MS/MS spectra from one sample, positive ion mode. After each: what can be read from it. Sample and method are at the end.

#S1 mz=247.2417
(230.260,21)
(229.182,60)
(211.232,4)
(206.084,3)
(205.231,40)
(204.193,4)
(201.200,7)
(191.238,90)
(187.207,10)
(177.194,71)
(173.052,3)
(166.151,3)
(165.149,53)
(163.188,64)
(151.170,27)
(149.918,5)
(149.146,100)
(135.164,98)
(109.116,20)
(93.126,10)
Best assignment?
Ion formula C18H31+; adduct and structure open. A better scan would help confirm this. Some main peaks are unassigned, so the spectrum may be mixed. tR 1658 s.

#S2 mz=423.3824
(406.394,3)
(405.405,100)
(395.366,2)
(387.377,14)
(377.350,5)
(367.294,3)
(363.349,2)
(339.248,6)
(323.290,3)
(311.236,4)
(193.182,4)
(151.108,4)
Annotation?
Ion formula C27H51O3+; adduct and structure open. A better scan would help confirm this. Some main peaks are unassigned, so the spectrum may be mixed. tR 1667 s.

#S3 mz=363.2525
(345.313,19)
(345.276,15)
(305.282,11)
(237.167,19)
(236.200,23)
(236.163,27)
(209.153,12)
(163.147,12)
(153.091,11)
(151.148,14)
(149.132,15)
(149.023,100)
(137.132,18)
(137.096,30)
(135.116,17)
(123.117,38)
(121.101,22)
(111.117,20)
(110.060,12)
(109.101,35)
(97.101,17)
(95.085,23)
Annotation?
Likely formula C22H34O4 ([M+H]+, ion C22H35O4+). (p = 0.89). tR 1675 s.
Peaks:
  95.085 C7H11+
  97.101 C7H13+
  109.101 C8H13+
  111.117 C8H15+
  121.101 C9H13+
  123.117 C9H15+
  135.116 C10H15+
  137.096 C9H13O+
  137.132 C10H17+
  149.023 C8H5O3+
  149.132 C11H17+
  151.148 C11H19+
  153.091 C9H13O2+
  163.147 C12H19+
  209.153 C13H21O2+ (C9H14O2 lost)

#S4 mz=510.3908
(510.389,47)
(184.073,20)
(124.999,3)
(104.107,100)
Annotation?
Likely the lipid LPC O-18:0 (C26H56NO6P, [M+H]+). (p = 0.75). tR 1684 s.
Peaks:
  104.107 C5H14NO+
  184.073 C5H15NO4P+
  510.389 C26H57NO6P+ precursor

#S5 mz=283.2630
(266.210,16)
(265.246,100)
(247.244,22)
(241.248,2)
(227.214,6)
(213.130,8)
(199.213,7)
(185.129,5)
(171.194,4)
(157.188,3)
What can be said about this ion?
Tentative composition C18H35O2+. Some main peaks are unassigned, so the spectrum may be mixed. tR 1690 s.

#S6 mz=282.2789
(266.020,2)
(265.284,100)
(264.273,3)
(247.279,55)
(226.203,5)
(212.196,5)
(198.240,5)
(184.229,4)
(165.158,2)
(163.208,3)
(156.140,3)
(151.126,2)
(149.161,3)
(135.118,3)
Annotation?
Ion formula C18H36NO+; adduct and structure open. A better scan would help confirm this. Some main peaks are unassigned, so the spectrum may be mixed. tR 1691 s.

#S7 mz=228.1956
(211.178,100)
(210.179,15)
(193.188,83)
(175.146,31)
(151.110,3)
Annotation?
Ion formula C13H26NO2+; adduct and structure open. A better scan would help confirm this. Some main peaks are unassigned, so the spectrum may be mixed. tR 1697 s.

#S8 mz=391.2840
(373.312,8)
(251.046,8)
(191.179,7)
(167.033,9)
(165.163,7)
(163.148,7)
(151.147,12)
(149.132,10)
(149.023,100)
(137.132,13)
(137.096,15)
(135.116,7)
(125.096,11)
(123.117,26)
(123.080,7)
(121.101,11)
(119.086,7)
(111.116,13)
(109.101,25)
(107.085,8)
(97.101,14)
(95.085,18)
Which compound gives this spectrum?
Tentative composition C24H39O4+. (p = 0.86). tR 1699 s.
Peaks:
  95.085 C7H11+
  97.101 C7H13+
  107.085 C8H11+
  109.101 C8H13+
  111.116 C8H15+
  119.086 C9H11+
  121.101 C9H13+
  123.080 C8H11O+
  123.117 C9H15+
  125.096 C8H13O+
  135.116 C10H15+
  137.096 C9H13O+
  137.132 C10H17+
  149.023 C8H5O3+
  149.132 C11H17+
  151.147 C11H19+
  163.148 C12H19+
  165.163 C12H21+
  167.033 C8H7O4+
  191.179 C14H23+

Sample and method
Organism or sample type: Homo sapiens
MS platform: LTQ Orbitrap Velos
This injection: method: lipidomics LC-MS/MS, HSST3 column, positive mode; time: 0 h; material: primary lung fibroblasts; treatment: mock infection (control)
Project: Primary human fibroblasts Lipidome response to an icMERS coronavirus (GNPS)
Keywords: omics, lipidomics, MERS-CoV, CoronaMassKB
